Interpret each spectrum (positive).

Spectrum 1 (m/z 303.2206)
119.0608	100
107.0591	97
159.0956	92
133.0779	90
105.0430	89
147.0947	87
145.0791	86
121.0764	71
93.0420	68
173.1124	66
No annotation. Retention 5.0 min.

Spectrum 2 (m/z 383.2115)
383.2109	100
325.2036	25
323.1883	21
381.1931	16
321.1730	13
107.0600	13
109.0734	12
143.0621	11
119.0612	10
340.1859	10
By mass alone: 107.0600 C6H7N2+. Retention 5.8 min.

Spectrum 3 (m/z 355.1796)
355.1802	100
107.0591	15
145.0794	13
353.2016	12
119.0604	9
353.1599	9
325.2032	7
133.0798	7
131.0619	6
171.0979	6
By mass alone: 119.0604 C7H7N2+. Retention 4.9 min.

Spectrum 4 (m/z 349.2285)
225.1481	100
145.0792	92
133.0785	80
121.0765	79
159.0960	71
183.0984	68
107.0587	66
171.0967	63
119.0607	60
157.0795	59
By mass alone: 119.0607 C7H7N2+. Retention 5.1 min.

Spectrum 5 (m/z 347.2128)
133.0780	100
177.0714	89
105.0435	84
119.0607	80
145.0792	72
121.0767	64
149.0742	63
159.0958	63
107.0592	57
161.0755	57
By mass alone: 119.0607 C7H7N2+. Retention 5.2 min.

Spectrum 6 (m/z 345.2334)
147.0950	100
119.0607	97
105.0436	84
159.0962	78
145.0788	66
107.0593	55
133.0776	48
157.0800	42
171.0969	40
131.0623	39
By mass alone: 119.0607 C7H7N2+. Retention 5.1 min.

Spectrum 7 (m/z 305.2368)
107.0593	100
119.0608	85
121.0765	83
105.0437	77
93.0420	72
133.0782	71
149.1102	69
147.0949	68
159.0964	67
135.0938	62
Unknown. Retention 5.3 min.

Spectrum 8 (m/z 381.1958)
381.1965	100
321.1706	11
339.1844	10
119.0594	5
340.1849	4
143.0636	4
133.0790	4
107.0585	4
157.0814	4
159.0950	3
Losses from the precursor: C2H2O to 339.1844. Retention 5.9 min.

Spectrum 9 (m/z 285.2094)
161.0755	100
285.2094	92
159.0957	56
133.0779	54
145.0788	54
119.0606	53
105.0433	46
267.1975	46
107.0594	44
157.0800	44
Losses from the precursor: H2O to 267.1975. By mass alone: 119.0606 C7H7N2+. Retention 5.5 min.

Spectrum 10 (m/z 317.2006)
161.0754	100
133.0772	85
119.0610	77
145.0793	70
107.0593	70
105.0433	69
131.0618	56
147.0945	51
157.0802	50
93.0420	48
By mass alone: 119.0610 C7H7N2+. Retention 5.5 min.

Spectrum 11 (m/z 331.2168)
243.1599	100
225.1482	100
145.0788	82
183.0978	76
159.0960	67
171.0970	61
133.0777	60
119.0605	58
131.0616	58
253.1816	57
By mass alone: 119.0605 C7H7N2+. Retention 5.1 min.

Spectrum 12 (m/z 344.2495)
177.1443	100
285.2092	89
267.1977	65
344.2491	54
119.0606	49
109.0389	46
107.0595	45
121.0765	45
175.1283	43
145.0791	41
By mass alone: 119.0606 C7H7N2+. Retention 5.6 min.

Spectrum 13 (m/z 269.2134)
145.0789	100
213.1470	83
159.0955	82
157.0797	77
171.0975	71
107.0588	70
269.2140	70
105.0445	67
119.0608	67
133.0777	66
No annotation. Retention 5.9 min.

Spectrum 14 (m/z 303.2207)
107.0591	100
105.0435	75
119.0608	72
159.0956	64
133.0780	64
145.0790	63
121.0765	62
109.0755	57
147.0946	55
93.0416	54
Not annotated. Retention 5.5 min.

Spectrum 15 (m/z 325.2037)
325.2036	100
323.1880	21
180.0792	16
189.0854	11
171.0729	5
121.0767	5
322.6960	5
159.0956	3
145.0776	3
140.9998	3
Unassigned. Retention 5.6 min.

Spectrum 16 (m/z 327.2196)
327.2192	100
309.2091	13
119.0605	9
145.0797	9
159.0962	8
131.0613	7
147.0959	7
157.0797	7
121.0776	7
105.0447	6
Losses from the precursor: H2O to 309.2091. By mass alone: 119.0605 C7H7N2+, 105.0447 C6H5N2+. Retention 5.3 min.

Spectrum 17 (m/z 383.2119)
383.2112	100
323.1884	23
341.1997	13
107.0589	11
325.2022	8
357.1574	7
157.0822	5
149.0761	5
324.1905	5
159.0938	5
Losses from the precursor: C2H2O to 341.1997. Retention 5.2 min.

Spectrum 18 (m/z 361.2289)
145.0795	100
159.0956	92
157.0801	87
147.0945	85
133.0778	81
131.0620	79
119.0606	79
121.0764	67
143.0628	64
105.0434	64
By mass alone: 119.0606 C7H7N2+. Retention 5.8 min.

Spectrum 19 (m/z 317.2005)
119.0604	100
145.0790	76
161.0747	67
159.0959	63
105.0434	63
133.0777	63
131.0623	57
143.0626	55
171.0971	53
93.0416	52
By mass alone: 119.0604 C7H7N2+. Retention 5.8 min.

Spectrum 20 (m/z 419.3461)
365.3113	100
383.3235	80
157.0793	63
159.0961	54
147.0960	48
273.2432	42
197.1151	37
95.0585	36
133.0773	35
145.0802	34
Losses from the precursor: 2 H2O to 383.3235. Retention 5.9 min.

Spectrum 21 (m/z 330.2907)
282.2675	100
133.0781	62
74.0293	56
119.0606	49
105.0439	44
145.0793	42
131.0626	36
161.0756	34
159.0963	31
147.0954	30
By mass alone: 119.0606 C7H7N2+. Retention 5.2 min.

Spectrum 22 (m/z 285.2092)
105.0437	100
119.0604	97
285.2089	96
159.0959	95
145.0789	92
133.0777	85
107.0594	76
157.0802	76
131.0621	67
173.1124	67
By mass alone: 119.0604 C7H7N2+. Retention 5.0 min.

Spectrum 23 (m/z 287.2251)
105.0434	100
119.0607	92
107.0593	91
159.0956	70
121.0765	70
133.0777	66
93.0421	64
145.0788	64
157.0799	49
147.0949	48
By mass alone: 119.0607 C7H7N2+. Retention 5.3 min.

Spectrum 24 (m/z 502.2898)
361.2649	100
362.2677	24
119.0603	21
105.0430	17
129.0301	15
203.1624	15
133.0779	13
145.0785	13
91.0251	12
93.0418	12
By mass alone: 119.0603 C7H7N2+. Retention 5.0 min.

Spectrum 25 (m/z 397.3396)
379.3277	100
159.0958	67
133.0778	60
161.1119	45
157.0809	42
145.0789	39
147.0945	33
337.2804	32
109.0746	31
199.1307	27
Losses from the precursor: H2O to 379.3277. Retention 5.5 min.

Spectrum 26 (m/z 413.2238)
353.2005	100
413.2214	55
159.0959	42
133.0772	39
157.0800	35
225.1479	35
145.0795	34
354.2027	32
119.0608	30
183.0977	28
By mass alone: 119.0608 C7H7N2+. Retention 5.8 min.

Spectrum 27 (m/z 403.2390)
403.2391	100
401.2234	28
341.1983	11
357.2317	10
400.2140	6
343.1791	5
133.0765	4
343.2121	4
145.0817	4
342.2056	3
Ion formula probably C26H31N2O2+. Retention 5.0 min.

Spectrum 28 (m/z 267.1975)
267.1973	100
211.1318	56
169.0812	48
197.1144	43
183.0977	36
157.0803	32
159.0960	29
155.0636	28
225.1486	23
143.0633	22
No confident match or formula. Retention 5.6 min.

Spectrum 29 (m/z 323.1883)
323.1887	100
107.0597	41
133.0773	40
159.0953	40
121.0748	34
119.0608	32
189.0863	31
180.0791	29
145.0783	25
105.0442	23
By mass alone: 119.0608 C7H7N2+, 105.0442 C6H5N2+. Retention 5.9 min.

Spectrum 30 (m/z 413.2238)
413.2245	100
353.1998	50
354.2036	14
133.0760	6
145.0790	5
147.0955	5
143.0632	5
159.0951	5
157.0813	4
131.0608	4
No confident match or formula. Retention 5.4 min.

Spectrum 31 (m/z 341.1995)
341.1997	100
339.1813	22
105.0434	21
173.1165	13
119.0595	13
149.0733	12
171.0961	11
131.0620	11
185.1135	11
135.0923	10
Unassigned. Retention 5.4 min.

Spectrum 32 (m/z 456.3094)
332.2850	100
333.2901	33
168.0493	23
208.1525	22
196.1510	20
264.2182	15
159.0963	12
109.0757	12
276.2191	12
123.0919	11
By mass alone: 123.0919 C7H11N2+, 109.0757 C6H9N2+. Retention 5.5 min.

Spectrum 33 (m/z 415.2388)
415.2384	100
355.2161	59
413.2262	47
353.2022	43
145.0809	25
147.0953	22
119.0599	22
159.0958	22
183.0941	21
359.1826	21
Ion formula probably C27H31N2O2+. Retention 5.8 min.

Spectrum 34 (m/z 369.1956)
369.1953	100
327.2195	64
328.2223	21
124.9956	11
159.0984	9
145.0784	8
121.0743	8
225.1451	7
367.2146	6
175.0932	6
No confident match or formula. Retention 5.9 min.

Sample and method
Organism or sample type: Sarcophyton glaucum
MS platform: maXis
Study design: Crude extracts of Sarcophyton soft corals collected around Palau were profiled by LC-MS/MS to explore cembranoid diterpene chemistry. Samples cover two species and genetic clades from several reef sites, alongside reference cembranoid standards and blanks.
Run details: latitude and longitude as deposited: 7.21 N, 134.38 E; setting: Neco Channel; extract: dichloromethane-methanol (1:1); strain: S. glaucum clade D; method: C18 reverse phase, ESI positive, maXis; material: soft coral crude extract
Dataset: Sarcophyton coral samples from Palau
